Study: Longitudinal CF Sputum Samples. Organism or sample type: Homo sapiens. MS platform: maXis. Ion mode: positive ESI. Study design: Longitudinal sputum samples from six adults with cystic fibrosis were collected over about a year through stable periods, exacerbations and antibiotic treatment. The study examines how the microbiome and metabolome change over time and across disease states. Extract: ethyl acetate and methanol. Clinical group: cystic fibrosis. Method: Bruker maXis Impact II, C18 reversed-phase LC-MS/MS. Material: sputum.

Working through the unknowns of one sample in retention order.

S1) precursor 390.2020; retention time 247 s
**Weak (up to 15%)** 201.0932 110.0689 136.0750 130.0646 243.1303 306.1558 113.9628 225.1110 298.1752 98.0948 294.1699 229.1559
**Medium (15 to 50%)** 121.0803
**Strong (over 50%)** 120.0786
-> Ion formula probably C20H28N3O5+.

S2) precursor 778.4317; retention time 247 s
**Medium (15 to 50%)** 243.1502 355.2319 647.3386 778.4432 295.1638 406.1969 485.2775 385.2083 272.1252 [C16H18NO3+] 371.1908 [C16H27N4O6+] 197.1268 [C10H17N2O2+] 648.3398
**Strong (over 50%)** 484.2762 [C27H38N3O5+] 242.1482 [C11H20N3O3+]
-> C37H60N7O11+; most likely C37H59N7O11 as [M+H]+. No structure assigned. A better scan would help confirm this.

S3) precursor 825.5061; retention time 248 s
**Weak (up to 15%)** 227.1742 [C12H23N2O2+] 623.3727 488.2603 369.2116 736.4612 510.2910 [C24H40N5O7+] 398.2069 340.2598 [C23H34NO+]
**Medium (15 to 50%)** 487.2590 397.2061 825.5043 [precursor] 284.1249 599.3399 [C31H51O11+]
**Strong (over 50%)** 486.2551 [C26H36N3O6+]
-> Ion formula probably C39H69N8O11+.

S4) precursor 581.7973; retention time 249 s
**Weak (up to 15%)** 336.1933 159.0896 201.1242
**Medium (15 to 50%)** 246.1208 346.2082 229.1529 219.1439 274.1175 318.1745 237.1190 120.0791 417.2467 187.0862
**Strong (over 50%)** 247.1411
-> By mass alone: 159.0896 C10H11N2+, 120.0791 C8H10N+. Often a marker: 120.0791 (phenylalanine immonium); isomers are possible. No formula scored well. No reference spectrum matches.

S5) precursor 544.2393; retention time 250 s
**Weak (up to 15%)** 120.0804 [C8H10N+] 385.1460 [C19H21N4O5+] 132.0807 [C9H10N+] 160.0970 185.1651 187.0897 130.0628 129.1033 367.1472 [C17H23N2O7+] 142.0636 [C10H8N+] 413.1498 395.1320 [C20H19N4O5+]
**Medium (15 to 50%)** 301.1529 [C17H21N2O3+]
**Strong (over 50%)** 159.0912 [C10H11N2+]
-> Ion formula probably C26H34N5O8+.

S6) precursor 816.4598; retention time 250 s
**Weak (up to 15%)** 315.1631 300.1716 586.3314 709.4060 [C34H57N6O10+]
**Medium (15 to 50%)** 614.3303 501.2419 428.2504 596.3163 297.1552 [C14H17N8+] 727.4075 [C36H55N8O8+] 272.1740 [C16H22N3O+] 615.3318 517.2980
**Strong (over 50%)** 816.4584 [precursor]
-> Ion formula probably C39H62N9O10+.

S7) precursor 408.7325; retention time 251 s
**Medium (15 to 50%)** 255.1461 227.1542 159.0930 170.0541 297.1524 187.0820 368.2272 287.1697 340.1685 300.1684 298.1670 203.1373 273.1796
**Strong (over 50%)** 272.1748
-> By mass alone: 170.0541 C6H8N3O3+. No formula scored well. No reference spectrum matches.

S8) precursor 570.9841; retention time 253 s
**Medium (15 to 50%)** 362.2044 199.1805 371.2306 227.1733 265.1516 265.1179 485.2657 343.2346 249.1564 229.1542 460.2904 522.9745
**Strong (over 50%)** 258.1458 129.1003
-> No formula scored well. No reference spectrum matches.

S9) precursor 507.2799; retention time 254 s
**Weak (up to 15%)** 226.1526 [C11H20N3O2+] 86.0927 283.1756 141.1020 [C7H13N2O+] 187.1409 465.3171 202.1220 263.1322 [C9H19N4O5+] 284.1799 [C10H26N3O6+] 399.7211 175.1070 [C7H15N2O3+]
**Medium (15 to 50%)** 229.1186 [C13H15N3O+•] 120.0797 [C8H10N+]
**Strong (over 50%)** 201.1210 [C9H17N2O3+]
-> Ion formula probably C25H39N4O7+.

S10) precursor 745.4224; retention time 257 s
**Medium (15 to 50%)** 596.3176 614.3287 269.1590 [C12H21N4O3+] 484.2300 [C27H34NO7+] 255.1453 287.1707 501.2505 273.1850
**Strong (over 50%)** 272.1737 [C16H22N3O+] 745.4225 [precursor] 315.1689 [C18H23N2O3+] 297.1559 159.0915 300.1700
-> C36H57N8O9+; most likely C36H56N8O9 as [M+H]+. No structure assigned. A better scan would help confirm this.

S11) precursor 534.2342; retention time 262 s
**Weak (up to 15%)** 130.0624 335.1373 [C20H19N2O3+] 160.0976 [C10H12N2+•] 155.0818 188.0901 [C8H14NO4+] 170.0609 355.1723 [C19H23N4O3+] 227.1475 [C10H19N4O2+] 201.1209 [C9H17N2O3+] 161.1003
**Medium (15 to 50%)** 132.0793 [C9H10N+] 187.0826 120.0795 [C8H10N+]
**Strong (over 50%)** 159.0912 [C10H11N2+]
-> Ion formula probably C28H32N5O6+.

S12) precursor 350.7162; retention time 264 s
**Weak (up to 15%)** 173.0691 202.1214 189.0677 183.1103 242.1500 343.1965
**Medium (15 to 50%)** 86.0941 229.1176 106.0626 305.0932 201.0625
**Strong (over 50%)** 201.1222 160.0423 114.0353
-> No formula scored well. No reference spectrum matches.

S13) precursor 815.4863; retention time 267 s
**Weak (up to 15%)** 457.2609
**Medium (15 to 50%)** 571.3082 [C29H47O11+] 553.2972 [C29H45O10+] 684.3918 442.2657 200.1401 344.1815 554.2960 [C22H44N5O11+] 815.4774 [precursor] 231.0953 [C9H15N2O5+] 424.2502 245.1839 [C12H25N2O3+]
**Strong (over 50%)** 228.1326 [C10H18N3O3+] 341.2189
-> Ion formula probably C37H67N8O12+.

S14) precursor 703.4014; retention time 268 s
**Weak (up to 15%)** 616.3783 [C33H52N4O7+•] 405.1790 229.1121 [C5H17N4O6+]
**Medium (15 to 50%)** 441.2740 [C26H37N2O4+] 703.3926 [precursor] 442.2703 [C18H40N3O9+] 264.1446 360.2030 [C23H26N3O+] 700.1786 701.2683 548.5271 185.1645 [C10H21N2O+]
**Strong (over 50%)** 263.1371 [C14H19N2O3+] 328.1893 [C20H26NO3+]
-> C35H55N6O9+; most likely C35H54N6O9 as [M+H]+. No structure assigned. A better scan would help confirm this.

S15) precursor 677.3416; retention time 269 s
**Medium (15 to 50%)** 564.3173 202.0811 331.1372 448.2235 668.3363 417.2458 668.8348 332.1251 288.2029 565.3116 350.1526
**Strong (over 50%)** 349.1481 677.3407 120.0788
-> No formula scored well. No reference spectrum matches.
